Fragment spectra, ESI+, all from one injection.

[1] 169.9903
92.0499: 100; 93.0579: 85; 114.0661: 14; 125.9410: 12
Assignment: Reads as inorganic or metal-containing ion. A better scan would help confirm this. Estimated probability 0.78. Observed at 14.9 min.

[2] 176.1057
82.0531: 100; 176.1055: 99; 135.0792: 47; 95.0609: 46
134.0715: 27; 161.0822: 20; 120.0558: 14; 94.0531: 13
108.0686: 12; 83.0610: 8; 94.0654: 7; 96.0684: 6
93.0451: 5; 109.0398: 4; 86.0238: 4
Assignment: Unassigned. Observed at 14.9 min.

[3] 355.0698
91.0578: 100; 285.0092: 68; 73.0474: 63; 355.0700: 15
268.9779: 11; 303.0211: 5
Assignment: Reads as siloxane background ion. Estimated probability 0.95. Observed at 14.9 min.

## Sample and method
Instrument: Q Exactive
Study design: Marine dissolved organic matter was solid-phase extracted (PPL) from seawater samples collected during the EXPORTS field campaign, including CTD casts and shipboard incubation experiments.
Run type: pooled QC
Method: LC-MS/MS positive mode, Q Exactive
Project: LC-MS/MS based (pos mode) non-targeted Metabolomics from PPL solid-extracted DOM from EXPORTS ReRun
